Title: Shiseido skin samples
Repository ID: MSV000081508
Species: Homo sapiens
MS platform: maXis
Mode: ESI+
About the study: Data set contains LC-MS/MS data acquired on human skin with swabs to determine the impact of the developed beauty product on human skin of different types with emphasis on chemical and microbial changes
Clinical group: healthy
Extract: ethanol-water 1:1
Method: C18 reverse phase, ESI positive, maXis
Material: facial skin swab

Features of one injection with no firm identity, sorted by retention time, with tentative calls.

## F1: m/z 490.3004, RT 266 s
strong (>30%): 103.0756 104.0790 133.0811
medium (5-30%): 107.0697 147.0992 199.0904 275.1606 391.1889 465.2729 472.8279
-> Fragments with one fitting formula: 107.0697 C4H11O3+.

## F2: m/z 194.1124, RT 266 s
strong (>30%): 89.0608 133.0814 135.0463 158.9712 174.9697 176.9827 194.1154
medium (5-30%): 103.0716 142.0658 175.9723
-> Likely inorganic or metal-containing ion. This scan alone may not settle the call. Confidence 0.74.

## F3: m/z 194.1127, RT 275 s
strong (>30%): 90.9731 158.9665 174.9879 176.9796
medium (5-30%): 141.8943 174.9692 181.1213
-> Likely inorganic or metal-containing ion. This scan alone may not settle the call. Confidence 0.78.

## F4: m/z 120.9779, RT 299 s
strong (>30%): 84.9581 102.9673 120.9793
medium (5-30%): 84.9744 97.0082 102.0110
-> Likely inorganic or metal-containing ion. This scan alone may not settle the call. Confidence 0.77.

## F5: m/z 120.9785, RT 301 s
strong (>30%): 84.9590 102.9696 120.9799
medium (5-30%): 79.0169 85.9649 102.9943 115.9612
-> Likely inorganic or metal-containing ion. This scan alone may not settle the call. Confidence 0.76.

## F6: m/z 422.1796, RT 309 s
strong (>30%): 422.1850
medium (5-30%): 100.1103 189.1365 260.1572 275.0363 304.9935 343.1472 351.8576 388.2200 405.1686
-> Fragments with one fitting formula: 100.1103 C6H14N+.

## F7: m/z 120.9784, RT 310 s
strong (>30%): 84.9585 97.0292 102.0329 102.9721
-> Likely inorganic or metal-containing ion. This scan alone may not settle the call. Confidence 0.77.

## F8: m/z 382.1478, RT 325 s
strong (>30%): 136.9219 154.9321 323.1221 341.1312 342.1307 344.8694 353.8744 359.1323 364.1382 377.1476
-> Precursor loses H2O to 364.1382.

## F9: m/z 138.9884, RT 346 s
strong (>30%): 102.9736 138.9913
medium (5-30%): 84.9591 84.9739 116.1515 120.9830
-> Likely inorganic or metal-containing ion. This scan alone may not settle the call. Confidence 0.75.

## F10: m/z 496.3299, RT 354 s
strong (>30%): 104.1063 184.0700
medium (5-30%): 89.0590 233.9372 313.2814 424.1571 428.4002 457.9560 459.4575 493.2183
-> Fragments with one fitting formula: 104.1063 C5H14NO+, 89.0590 C4H9O2+. Commonly read as 104.1063 (choline), 89.0590 (polyethylene glycol unit), though other structures fit.

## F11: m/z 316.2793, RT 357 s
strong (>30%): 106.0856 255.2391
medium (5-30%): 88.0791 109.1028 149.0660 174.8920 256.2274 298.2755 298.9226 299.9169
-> Fragments with one fitting formula: 109.1028 C8H13+, 106.0856 C4H12NO2+.

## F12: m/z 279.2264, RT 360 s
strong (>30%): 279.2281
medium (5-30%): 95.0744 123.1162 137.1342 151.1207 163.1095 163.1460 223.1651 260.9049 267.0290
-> Precursor loses C4H8 to 223.1651.

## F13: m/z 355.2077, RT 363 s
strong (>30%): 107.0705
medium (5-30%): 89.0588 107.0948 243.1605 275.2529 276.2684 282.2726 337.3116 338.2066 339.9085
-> Precursor loses SO3 to 275.2529. Fragments with one fitting formula: 89.0588 C4H9O2+.

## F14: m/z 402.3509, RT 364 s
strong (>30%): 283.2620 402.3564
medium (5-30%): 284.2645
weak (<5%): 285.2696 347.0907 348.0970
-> Best ion formula, uncertain: C23H46NO4+. The selected precursor is its M+2 isotope peak. Confidence 0.56.

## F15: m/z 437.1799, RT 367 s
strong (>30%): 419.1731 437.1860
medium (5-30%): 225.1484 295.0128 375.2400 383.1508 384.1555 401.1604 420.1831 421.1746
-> Best ion formula, uncertain: C22H29O9+. This spectrum alone may not be enough to confirm it. Confidence 0.56.
Fragment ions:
  225.1484 C13H21O3+
  383.1508 C22H23O6+
  401.1604 C22H25O7+
  419.1731 C22H27O8+
  437.1860 precursor

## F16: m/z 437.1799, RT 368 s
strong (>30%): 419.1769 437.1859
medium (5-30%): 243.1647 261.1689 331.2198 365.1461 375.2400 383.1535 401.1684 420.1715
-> Best ion formula, uncertain: C22H29O9+. This spectrum alone may not be enough to confirm it.

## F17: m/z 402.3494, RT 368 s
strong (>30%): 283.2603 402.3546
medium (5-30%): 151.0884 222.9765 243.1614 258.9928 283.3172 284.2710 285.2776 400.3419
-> Formula candidates: C25H44N3O+, score 0.17.

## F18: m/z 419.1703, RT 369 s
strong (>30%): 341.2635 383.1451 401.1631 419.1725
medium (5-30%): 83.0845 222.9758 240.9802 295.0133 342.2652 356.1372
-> Precursor loses H2O to 401.1631. Fragments with one fitting formula: 83.0845 C6H11+.

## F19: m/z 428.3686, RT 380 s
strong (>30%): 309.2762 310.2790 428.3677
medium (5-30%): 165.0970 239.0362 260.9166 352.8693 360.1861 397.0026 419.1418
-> Not annotated.

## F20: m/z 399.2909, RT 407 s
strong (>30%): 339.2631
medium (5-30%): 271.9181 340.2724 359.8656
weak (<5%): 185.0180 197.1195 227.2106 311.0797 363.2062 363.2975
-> Best ion formula, uncertain: C24H40NaO3+. This ion alone may not settle the call. Confidence 0.69.
Fragment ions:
  339.2631 C22H36NaO+

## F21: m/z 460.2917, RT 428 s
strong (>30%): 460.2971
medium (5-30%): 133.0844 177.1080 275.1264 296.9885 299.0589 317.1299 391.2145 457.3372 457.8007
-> No confident match or formula.

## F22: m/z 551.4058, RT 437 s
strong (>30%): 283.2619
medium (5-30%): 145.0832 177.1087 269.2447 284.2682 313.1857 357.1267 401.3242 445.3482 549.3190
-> Formula candidates: C31H55N2O6+, score 0.14.

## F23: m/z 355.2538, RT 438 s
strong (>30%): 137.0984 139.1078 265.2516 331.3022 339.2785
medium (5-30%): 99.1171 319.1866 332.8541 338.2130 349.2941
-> Fragments with one fitting formula: 99.1171 C7H15+.

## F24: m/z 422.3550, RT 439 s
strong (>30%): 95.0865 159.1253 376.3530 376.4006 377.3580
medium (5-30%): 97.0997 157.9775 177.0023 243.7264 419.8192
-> Precursor loses CH2O2 to 376.3530. Fragments with one fitting formula: 97.0997 C7H13+, 95.0865 C7H11+.

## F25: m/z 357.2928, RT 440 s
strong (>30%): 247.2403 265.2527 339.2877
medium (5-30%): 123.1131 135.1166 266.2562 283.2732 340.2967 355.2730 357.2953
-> Unassigned.

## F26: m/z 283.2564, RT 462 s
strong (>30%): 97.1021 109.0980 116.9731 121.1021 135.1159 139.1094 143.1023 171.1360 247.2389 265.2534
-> Unassigned.

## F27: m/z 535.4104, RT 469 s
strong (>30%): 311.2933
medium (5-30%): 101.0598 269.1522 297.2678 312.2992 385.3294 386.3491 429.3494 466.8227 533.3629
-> Formula candidates: C31H55N2O5+, score 0.12.

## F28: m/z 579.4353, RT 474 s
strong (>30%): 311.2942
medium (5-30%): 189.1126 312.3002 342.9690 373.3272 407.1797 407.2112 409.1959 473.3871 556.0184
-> Formula candidates: C31H64O7P+, score 0.25.

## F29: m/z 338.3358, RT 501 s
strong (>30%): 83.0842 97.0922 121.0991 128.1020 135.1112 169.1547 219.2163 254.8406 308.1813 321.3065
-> Fragments with one fitting formula: 135.1112 C5H15N2O2+, 83.0842 C6H11+.

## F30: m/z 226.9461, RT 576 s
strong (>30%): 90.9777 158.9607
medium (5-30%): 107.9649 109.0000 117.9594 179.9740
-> Likely inorganic or metal-containing ion. This scan alone may not settle the call. Confidence 0.64.
